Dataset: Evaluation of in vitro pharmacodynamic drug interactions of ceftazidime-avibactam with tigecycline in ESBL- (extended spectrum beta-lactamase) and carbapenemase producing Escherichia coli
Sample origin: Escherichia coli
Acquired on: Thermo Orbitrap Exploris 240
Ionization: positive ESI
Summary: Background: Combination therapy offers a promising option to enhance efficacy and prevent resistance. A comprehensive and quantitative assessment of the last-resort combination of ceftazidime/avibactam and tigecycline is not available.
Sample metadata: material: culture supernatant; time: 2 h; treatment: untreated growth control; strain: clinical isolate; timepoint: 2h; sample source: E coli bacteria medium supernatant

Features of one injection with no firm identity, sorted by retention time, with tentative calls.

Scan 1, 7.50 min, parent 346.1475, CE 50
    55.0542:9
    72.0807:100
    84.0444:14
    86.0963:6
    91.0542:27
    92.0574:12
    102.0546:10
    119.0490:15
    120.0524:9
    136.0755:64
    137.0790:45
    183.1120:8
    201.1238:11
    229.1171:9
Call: Likely Tyr-Tyr, NC(Cc1ccc(O)cc1)C(=O)NC(Cc1ccc(O)cc1)C(=O)O or a close isomer (C18H20N2O5, [M+H]+). Likely class: Carboxylic acids and derivatives. What was isolated is the M+1 isotope of that ion. The spectrum may be mixed.

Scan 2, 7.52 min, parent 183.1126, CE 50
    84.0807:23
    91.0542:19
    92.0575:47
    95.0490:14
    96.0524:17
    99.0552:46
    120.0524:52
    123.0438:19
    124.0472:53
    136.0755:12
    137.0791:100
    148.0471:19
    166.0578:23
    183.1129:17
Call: Main product ions: 123.0438 C7H7O2+, 99.0552 C4H7N2O+, 91.0542 C7H7+, 84.0807 C5H10N+. The ion is C9H15N2O2+. Much of the strong signal is not assigned to this ion. The spectrum may be mixed.

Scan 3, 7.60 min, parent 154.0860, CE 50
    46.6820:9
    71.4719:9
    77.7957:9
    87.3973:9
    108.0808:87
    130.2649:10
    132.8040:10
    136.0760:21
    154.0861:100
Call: Main product ions: 136.0760 C8H10NO+, 108.0808 C7H10N+. The ion is C8H12NO2+.

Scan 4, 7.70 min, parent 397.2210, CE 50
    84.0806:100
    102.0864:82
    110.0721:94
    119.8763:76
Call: Best ion formula, uncertain: C17H34KN4O4+. This ion alone may not settle the call.

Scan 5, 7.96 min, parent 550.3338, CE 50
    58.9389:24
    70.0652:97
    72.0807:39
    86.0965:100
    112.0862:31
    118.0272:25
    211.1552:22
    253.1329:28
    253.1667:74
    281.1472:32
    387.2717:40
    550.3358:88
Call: Main product ions: 86.0965 C5H12N+, 70.0652 C4H8N+. C26H44N7O6+; most likely C26H43N7O6 as [M+H]+. No structure assigned.
Chance of each structure for C26H43N7O6 [M+H]+: 0.08 CC(C)CC(N)C(=O)NC(CCCNC(=N)N)C(=O)NC(C(=O)NC(Cc1ccc(O)cc1)C(=O)O)C(C)C (in silico) | 0.06 CCC(C)C(N)C(=O)NC(CCCNC(=N)N)C(=O)NC(C(=O)NC(Cc1ccc(O)cc1)C(=O)O)C(C)C (in silico) | 0.86 none of these

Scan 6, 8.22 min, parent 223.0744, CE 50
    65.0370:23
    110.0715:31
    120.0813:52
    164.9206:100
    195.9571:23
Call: The ion is C7H15N2O4S+. This scan alone may not settle the call. Much of the strong signal is not assigned to this ion.

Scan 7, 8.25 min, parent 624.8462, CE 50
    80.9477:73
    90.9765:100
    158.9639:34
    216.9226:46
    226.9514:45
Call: Likely inorganic or metal-containing ion.

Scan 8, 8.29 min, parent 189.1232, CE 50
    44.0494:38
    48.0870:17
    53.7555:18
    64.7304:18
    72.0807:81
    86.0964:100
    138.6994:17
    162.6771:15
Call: Peaks explained: 86.0964 C5H12N+, 72.0807 C4H10N+, 44.0494 C2H6N+. The ion is C8H17N2O3+.

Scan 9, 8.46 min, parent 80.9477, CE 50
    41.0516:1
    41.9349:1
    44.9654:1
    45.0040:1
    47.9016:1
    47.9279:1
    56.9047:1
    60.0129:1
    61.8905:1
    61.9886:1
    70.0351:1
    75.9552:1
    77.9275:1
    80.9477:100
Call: Likely inorganic or metal-containing ion.

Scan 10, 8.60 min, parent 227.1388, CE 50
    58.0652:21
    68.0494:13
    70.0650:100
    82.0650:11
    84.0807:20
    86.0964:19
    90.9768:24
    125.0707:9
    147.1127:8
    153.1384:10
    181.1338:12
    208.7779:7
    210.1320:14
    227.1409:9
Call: Assigned ions: 181.1338 C10H17N2O+, 86.0964 C5H12N+, 84.0807 C5H10N+, 70.0650 C4H8N+, 68.0494 C4H6N+, 58.0652 C3H8N+. C11H19N2O3+; most likely C11H18N2O3 as [M+H]+. No structure assigned. Likely class: Carboxylic acids and derivatives. The spectrum may be mixed.

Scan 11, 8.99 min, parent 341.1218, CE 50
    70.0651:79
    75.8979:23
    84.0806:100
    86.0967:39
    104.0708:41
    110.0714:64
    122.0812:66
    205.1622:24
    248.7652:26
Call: Low-mass fragments fit 122.0812 C4H12NO3+, 110.0714 C5H8N3+, 104.0708 C4H10NO2+, 84.0806 C5H10N+, 70.0651 C4H8N+.

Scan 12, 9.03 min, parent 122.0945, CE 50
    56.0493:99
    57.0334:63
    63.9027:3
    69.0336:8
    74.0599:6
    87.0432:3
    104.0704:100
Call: Low-mass fragments fit 56.0493 C3H6N+. The spectrum may be mixed.

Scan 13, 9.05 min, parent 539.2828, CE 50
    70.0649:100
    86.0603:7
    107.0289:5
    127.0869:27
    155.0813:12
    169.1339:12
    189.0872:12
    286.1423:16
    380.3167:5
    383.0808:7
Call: Low-mass fragments fit 155.0813 C7H11N2O2+, 127.0869 C6H11N2O+, 86.0603 C4H8NO+, 70.0649 C4H8N+.

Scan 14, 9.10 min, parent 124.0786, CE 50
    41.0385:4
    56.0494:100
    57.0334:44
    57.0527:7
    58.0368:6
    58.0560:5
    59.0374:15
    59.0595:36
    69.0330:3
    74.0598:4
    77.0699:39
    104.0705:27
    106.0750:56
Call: Low-mass fragments fit 104.0705 C4H10NO2+. The spectrum may be mixed.

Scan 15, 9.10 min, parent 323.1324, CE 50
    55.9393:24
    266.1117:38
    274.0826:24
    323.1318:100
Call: The ion is C12H20N4NaO5+. This ion alone may not settle the call.

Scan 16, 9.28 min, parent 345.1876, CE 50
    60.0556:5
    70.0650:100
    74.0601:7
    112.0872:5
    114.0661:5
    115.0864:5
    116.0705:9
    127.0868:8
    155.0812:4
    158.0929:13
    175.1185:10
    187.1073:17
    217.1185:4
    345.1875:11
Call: Low-mass fragments fit 127.0868 C6H11N2O+, 116.0705 C5H10NO2+, 112.0872 C5H10N3+, 74.0601 C3H8NO+, 70.0650 C4H8N+. The spectrum may be mixed.

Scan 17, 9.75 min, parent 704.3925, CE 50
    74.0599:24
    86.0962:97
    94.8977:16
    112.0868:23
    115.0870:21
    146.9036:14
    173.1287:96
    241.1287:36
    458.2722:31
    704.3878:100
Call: Low-mass fragments fit 173.1287 C8H17N2O2+, 112.0868 C5H10N3+, 86.0962 C5H12N+, 74.0599 C3H8NO+.

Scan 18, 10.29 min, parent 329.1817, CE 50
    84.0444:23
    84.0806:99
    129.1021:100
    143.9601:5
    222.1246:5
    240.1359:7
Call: [M+H-H2O]+ of C14H26N4O6; a weak lead is Glu-Lys-Ala, CC(NC(=O)C(CCCCN)NC(=O)C(N)CCC(=O)O)C(=O)O or something close to it.
Chance of each structure: 0.28 Glu-Lys-Ala, CC(NC(=O)C(CCCCN)NC(=O)C(N)CCC(=O)O)C(=O)O as [M+H-H2O]+ | 0.04 CC(NC(=O)C(CCCCN)NC(=O)C1CCC(=O)N1)C(=O)O as [M+H]+ (in silico) | 0.68 none of these

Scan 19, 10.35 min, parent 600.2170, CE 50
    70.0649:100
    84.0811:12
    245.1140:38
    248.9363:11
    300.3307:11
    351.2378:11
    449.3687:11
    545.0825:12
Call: Formula candidates: C20H44NO15P2+ 0.20; C25H40NNaO12P+ 0.18. Low-mass fragments fit 84.0811 C5H10N+, 70.0649 C4H8N+.

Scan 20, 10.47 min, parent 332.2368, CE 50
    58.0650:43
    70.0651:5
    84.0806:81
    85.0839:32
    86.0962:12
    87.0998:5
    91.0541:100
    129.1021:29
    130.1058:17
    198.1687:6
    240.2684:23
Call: [M+H]+ of C15H30N4O4; a weak lead is Lys-Ala-Leu, CC(C)CC(NC(=O)C(C)NC(=O)C(N)CCCCN)C(=O)O or something close to it. What was isolated is the M+1 isotope of that ion. The spectrum may be mixed.

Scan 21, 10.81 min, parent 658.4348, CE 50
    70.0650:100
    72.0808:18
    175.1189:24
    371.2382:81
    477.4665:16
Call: Low-mass fragments fit 72.0808 C4H10N+, 70.0650 C4H8N+.

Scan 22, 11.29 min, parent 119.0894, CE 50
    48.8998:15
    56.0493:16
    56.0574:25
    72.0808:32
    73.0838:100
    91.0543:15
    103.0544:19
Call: Neutral losses: CH2O2 to 73.0838.

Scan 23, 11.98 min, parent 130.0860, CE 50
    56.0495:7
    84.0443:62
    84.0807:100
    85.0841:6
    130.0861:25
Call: Neutral losses: CH2O2 to 84.0807, C2H6O to 84.0443. Low-mass fragments fit 84.0807 C5H10N+, 84.0443 C4H6NO+, 56.0495 C3H6N+. The spectrum may be mixed.

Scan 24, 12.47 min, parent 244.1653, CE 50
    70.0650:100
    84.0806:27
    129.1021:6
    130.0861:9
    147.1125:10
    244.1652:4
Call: Peaks explained: 147.1125 C6H15N2O2+, 130.0861 C6H12NO2+, 129.1021 C6H13N2O+, 84.0806 C5H10N+, 70.0650 C4H8N+. [M+H]+ of C11H21N3O3; a weak lead is Lysylproline, NCCCCC(N)C(=O)N1CCCC1C(=O)O or something close to it. Likely class: Carboxylic acids and derivatives.
Chance of each structure for C11H21N3O3 [M+H]+: 0.17 Lysylproline, NCCCCC(N)C(=O)N1CCCC1C(=O)O | 0.14 prolyllysine, NCCCCC(NC(=O)C1CCCN1)C(=O)O | 0.69 none of these

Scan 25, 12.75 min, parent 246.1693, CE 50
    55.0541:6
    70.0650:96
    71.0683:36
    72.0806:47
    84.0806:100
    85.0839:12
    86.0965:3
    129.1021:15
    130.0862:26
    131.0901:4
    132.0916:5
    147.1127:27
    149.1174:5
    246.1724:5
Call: Peaks explained: 84.0806 C5H10N+, 70.0650 C4H8N+. Best ion formula, uncertain: C12H24NO4+. The spectrum may be mixed.

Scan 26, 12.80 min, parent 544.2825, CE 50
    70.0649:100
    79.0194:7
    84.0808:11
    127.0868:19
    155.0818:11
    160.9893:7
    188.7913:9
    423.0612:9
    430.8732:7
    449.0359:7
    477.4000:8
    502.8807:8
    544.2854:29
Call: Low-mass fragments fit 155.0818 C7H11N2O2+, 127.0868 C6H11N2O+, 84.0808 C5H10N+, 70.0649 C4H8N+.

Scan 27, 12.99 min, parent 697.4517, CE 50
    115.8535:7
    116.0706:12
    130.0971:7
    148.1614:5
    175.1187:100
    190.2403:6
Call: Low-mass fragments fit 130.0971 C5H12N3O+, 116.0706 C5H10NO2+.

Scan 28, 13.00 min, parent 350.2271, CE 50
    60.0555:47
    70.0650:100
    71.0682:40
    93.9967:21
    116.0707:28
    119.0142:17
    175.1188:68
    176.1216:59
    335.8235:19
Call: Low-mass fragments fit 116.0707 C5H10NO2+, 70.0650 C4H8N+. The spectrum may be mixed.

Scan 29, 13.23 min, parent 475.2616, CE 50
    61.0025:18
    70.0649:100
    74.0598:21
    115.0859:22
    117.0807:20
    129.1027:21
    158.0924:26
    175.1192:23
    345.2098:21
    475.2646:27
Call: Low-mass fragments fit 158.0924 C6H12N3O2+, 74.0598 C3H8NO+, 70.0649 C4H8N+.
